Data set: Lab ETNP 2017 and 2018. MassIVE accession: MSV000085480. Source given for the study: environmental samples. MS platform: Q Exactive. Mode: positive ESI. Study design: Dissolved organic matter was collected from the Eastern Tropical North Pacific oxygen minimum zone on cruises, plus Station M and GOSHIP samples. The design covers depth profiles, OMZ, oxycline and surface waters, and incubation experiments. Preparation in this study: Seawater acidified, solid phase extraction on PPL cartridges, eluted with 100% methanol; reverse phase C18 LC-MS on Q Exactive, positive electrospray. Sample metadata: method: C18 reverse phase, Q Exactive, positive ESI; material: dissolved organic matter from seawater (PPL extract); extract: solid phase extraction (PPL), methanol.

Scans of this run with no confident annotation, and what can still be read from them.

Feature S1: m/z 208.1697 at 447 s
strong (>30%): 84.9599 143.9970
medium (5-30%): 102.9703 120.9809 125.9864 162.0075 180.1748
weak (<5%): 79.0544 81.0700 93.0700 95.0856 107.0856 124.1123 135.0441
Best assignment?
Ion formula C13H22NO+; adduct and structure open. Another ion of the same compound would help confirm this. Some main peaks are unassigned, so the spectrum may be mixed.

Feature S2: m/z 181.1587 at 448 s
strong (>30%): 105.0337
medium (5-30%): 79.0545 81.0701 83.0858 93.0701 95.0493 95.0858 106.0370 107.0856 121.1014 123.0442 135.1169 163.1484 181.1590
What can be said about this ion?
Ion formula C12H21O+; adduct and structure open. Some main peaks are unassigned, so the spectrum may be mixed.

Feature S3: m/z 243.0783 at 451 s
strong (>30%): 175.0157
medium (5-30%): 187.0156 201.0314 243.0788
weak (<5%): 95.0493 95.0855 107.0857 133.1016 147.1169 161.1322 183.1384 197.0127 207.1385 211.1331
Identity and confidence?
Ion C11H16O4P+, likely [M+H]+ of C11H15O4P; structure open.
Structure candidates for C11H15O4P [M+H]+, most likely first: CC1(C)COP(=O)(Oc2ccccc2)OC1: 52%; other: 48%
Assigned peaks: 175.0157: C6H8O4P+; 187.0156: C7H8O4P+; 201.0314: C8H10O4P+; 243.0788: precursor

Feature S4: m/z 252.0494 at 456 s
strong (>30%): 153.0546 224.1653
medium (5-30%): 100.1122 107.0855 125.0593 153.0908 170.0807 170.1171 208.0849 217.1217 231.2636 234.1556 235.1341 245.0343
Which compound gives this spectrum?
Fragments with one fitting formula: 153.0546 C8H9O3+, 125.0593 C7H9O2+.

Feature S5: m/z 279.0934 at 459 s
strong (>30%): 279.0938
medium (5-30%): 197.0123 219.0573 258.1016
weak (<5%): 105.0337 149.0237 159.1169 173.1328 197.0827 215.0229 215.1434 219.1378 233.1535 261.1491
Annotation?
Best ion formula, uncertain: C18H16OP+. A better scan would help confirm this.

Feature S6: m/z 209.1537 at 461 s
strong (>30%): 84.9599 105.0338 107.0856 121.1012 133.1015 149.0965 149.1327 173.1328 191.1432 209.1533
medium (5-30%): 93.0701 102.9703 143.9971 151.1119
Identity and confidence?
Ion formula C13H21O2+; adduct and structure open.
Assigned peaks: 93.0701: C7H9+; 105.0338: C7H5O+; 107.0856: C8H11+; 121.1012: C9H13+; 133.1015: C10H13+; 149.0965: C10H13O+; 149.1327: C11H17+; 151.1119: C10H15O+; 173.1328: C13H17+; 191.1432: C13H19O+; 209.1533: precursor

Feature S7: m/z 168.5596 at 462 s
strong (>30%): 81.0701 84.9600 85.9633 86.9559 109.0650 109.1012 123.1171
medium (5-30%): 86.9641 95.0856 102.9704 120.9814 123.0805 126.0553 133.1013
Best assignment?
Reads as inorganic or metal-containing ion. A better scan would help confirm this.

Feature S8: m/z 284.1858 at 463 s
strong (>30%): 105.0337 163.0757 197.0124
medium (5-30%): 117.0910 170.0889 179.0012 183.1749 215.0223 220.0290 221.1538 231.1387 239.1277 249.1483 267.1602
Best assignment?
Ion C15H26NO4+, likely [M+NH4]+ of C15H22O4; structure open. Some main peaks are unassigned, so the spectrum may be mixed.

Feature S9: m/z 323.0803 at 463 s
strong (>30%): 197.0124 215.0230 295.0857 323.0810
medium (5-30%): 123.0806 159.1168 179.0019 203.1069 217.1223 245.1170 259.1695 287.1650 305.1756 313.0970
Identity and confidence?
Reads as metal adduct ion. A better scan would help confirm this.

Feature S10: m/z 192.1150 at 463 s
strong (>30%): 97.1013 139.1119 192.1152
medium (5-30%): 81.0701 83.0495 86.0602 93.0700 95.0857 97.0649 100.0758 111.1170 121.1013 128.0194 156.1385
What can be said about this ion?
Ion C9H19ClNO+, likely [M+H]+ of C9H18ClNO; structure open.
Structure candidates for C9H18ClNO [M+H]+, most likely first: 9-chlorononanamide, NC(=O)CCCCCCCCCl: 44%; other: 56%
Assigned peaks: 81.0701: C6H9+; 83.0495: C5H7O+; 86.0602: C4H8NO+; 93.0700: C7H9+; 95.0857: C7H11+; 97.0649: C6H9O+; 97.1013: C7H13+; 100.0758: C5H10NO+; 111.1170: C8H15+; 156.1385: C9H18NO+; 192.1152: precursor

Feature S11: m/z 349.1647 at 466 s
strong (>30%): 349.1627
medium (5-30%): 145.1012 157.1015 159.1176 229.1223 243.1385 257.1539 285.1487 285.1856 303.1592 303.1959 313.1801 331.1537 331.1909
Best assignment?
Ion formula C19H25O6+; adduct and structure open.
Assigned peaks: 145.1012: C11H13+; 157.1015: C12H13+; 159.1176: C12H15+; 229.1223: C15H17O2+; 243.1385: C16H19O2+; 257.1539: C17H21O2+; 285.1487: C18H21O3+; 303.1592: C18H23O4+; 331.1537: C19H23O5+; 349.1627: precursor

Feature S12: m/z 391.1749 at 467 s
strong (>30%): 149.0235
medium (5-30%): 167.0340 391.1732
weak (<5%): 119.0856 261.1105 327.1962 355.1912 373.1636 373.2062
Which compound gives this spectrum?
Ion C21H27O7+, likely [M+H]+ of C21H26O7; structure open. A better scan would help confirm this.
Structure candidates for C21H26O7 [M+H]+, most likely first: Salvinorin B, COC(=O)C1CC(O)C(=O)C2C1(C)CCC1C(=O)OC(c3ccoc3)CC12C: 35%; other: 65%
Assigned peaks: 149.0235: C8H5O3+; 167.0340: C8H7O4+; 391.1732: precursor

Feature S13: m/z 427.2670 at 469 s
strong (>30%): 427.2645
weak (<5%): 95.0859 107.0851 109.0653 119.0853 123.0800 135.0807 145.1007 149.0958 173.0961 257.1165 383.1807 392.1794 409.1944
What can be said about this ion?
Ion C21H40NaO7+, likely [M+Na]+ of C21H40O7; structure open. Another ion of the same compound would help confirm this.
Assigned peaks: 95.0859: C7H11+; 107.0851: C8H11+; 109.0653: C7H9O+; 119.0853: C9H11+; 123.0800: C8H11O+; 135.0807: C9H11O+; 145.1007: C11H13+; 149.0958: C10H13O+; 173.0961: C12H13O+; 427.2645: precursor

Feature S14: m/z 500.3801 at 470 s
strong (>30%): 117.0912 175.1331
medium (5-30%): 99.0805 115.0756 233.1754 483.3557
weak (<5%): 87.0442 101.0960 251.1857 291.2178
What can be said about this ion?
Likely PPG (8), CC(O)COC(C)COC(C)COC(C)COC(C)COC(C)COC(C)COC(C)CO (C24H50O9, [M+NH4]+).
Structure candidates for C24H50O9 [M+NH4]+, most likely first: PPG (8), CC(O)COC(C)COC(C)COC(C)COC(C)COC(C)COC(C)COC(C)CO: 77%; OCCCOCCCOCCCOCCCOCCCOCCCOCCCOCCCO: 5%; CC(O)COC(C)COC(C)COC(C)COCC(C)OCC(C)OCC(C)OCC(C)O: 4%; other: 14%
Assigned peaks: 99.0805: C6H11O+; 115.0756: C6H11O2+; 117.0912: C6H13O2+; 175.1331: C9H19O3+; 233.1754: C12H25O4+

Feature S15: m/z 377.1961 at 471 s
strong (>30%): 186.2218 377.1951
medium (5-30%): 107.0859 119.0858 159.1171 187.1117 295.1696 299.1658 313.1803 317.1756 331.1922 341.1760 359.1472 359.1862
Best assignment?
Ion C21H29O6+, likely [M+H]+ of C21H28O6; structure open.
Assigned peaks: 107.0859: C8H11+; 119.0858: C9H11+; 159.1171: C12H15+; 187.1117: C13H15O+; 295.1696: C20H23O2+; 313.1803: C20H25O3+; 317.1756: C19H25O4+; 341.1760: C21H25O4+; 359.1862: C21H27O5+; 377.1951: precursor

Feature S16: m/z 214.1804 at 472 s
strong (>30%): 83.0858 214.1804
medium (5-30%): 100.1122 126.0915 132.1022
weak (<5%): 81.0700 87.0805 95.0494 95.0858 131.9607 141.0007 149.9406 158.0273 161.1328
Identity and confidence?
Ion C12H24NO2+, likely [M+H]+ of C12H23NO2; structure open.
Assigned peaks: 81.0700: C6H9+; 83.0858: C6H11+; 87.0805: C5H11O+; 95.0494: C6H7O+; 95.0858: C7H11+; 100.1122: C6H14N+; 126.0915: C7H12NO+; 132.1022: C6H14NO2+; 161.1328: C12H17+; 214.1804: precursor

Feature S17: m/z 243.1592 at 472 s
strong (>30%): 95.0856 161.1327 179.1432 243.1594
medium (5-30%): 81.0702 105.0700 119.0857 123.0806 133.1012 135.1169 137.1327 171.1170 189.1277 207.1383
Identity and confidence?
Ion C13H23O4+, likely [M+H]+ of C13H22O4; structure open.
Assigned peaks: 81.0702: C6H9+; 95.0856: C7H11+; 105.0700: C8H9+; 119.0857: C9H11+; 123.0806: C8H11O+; 133.1012: C10H13+; 135.1169: C10H15+; 137.1327: C10H17+; 161.1327: C12H17+; 171.1170: C13H15+; 179.1432: C12H19O+; 189.1277: C13H17O+; 207.1383: C13H19O2+; 243.1594: precursor

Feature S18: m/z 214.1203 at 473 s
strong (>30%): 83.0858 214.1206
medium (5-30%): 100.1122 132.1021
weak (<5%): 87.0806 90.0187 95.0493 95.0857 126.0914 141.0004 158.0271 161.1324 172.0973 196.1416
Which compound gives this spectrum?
Likely DEET, CCN(CC)C(=O)c1cccc(C)c1 (C12H17NO, [M+Na]+). Another ion of the same compound would help confirm this.
Assigned peaks: 83.0858: C6H11+; 95.0493: C6H7O+; 95.0857: C7H11+; 100.1122: C6H14N+; 126.0914: C7H12NO+; 161.1324: C12H17+; 214.1206: precursor

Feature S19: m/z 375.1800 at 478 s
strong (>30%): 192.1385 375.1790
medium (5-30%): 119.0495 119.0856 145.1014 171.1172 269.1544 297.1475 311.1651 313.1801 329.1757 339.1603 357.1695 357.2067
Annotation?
Best ion formula, uncertain: C21H27O6+.
Assigned peaks: 119.0495: C8H7O+; 119.0856: C9H11+; 145.1014: C11H13+; 171.1172: C13H15+; 269.1544: C18H21O2+; 311.1651: C20H23O3+; 313.1801: C20H25O3+; 329.1757: C20H25O4+; 357.1695: C21H25O5+; 375.1790: precursor

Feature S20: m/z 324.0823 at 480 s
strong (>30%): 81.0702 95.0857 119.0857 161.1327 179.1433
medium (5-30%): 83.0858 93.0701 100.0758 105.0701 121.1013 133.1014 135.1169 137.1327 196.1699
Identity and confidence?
Ranked ion formulas (unconfirmed): C16H19ClNO2S+ (score 0.84, explains 95%). Top candidate: [M+H]+ of C16H18ClNO2S. Assuming C16H19ClNO2S+: fragment formulas: 161.1327 C12H17+, 137.1327 C10H17+, 135.1169 C10H15+, 133.1014 C10H13+, 121.1013 C9H13+, 119.0857 C9H11+, 105.0701 C8H9+, 100.0758 C5H10NO+, 95.0857 C7H11+, 93.0701 C7H9+, 83.0858 C6H11+, 81.0702 C6H9+.

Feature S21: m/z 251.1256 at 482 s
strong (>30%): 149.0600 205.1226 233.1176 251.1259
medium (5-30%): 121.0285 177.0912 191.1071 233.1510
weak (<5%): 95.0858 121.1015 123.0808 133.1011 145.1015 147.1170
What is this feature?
Ion C12H20NaO4+, likely [M+Na]+ of C12H20O4; structure open.

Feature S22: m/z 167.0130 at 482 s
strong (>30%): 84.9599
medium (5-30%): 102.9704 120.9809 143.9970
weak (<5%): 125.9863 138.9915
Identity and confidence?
Reads as inorganic or metal-containing ion.

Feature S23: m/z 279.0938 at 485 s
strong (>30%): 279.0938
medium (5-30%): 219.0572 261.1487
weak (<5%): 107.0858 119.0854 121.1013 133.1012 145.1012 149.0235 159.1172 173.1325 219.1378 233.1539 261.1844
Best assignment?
Ion formula C18H16OP+; adduct and structure open.

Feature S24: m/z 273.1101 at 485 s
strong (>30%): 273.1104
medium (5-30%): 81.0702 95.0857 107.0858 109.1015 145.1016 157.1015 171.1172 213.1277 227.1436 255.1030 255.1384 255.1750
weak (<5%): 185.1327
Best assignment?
Ion C14H18NaO4+, likely [M+Na]+ of C14H18O4; structure open.
Assigned peaks: 81.0702: C6H9+; 95.0857: C7H11+; 107.0858: C8H11+; 109.1015: C8H13+; 145.1016: C11H13+; 157.1015: C12H13+; 171.1172: C13H15+; 273.1104: precursor

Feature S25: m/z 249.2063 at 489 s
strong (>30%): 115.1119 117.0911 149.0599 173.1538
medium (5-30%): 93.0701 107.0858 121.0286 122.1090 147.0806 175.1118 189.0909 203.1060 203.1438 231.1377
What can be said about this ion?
Ion C13H29O4+, likely [M+H]+ of C13H28O4; structure open.

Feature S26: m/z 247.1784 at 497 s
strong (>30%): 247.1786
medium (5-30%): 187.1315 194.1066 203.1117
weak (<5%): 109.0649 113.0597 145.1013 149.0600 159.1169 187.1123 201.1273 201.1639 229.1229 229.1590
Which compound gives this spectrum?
Ion formula C13H24N2NaO+; adduct and structure open. Another ion of the same compound would help confirm this.

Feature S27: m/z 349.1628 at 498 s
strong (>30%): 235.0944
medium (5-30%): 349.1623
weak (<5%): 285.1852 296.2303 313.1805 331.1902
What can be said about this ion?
Best ion formula, uncertain: C17H26NaO6+.
Assigned peaks: 235.0944: C11H16NaO4+; 349.1623: precursor

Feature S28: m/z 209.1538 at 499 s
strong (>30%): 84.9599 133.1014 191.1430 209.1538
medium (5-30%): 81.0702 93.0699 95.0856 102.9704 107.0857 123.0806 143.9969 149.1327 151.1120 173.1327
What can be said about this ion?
Ion formula C13H21O2+; adduct and structure open.
Assigned peaks: 81.0702: C6H9+; 93.0699: C7H9+; 95.0856: C7H11+; 107.0857: C8H11+; 123.0806: C8H11O+; 133.1014: C10H13+; 149.1327: C11H17+; 151.1120: C10H15O+; 173.1327: C13H17+; 191.1430: C13H19O+; 209.1538: precursor

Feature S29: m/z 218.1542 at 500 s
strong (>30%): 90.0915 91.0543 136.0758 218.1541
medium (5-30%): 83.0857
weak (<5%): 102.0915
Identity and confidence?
Likely N-Cyclohexyl-2-phenylacetamide, O=C(Cc1ccccc1)NC1CCCCC1 (C14H19NO, [M+H]+).
Structure candidates for C14H19NO [M+H]+, most likely first: N-Cyclohexyl-2-phenylacetamide, O=C(Cc1ccccc1)NC1CCCCC1: 74%; other: 26%
Assigned peaks: 83.0857: C6H11+; 90.0915: C4H12NO+; 91.0543: C7H7+ benzyl/tropylium; 136.0758: C8H10NO+; 218.1541: precursor
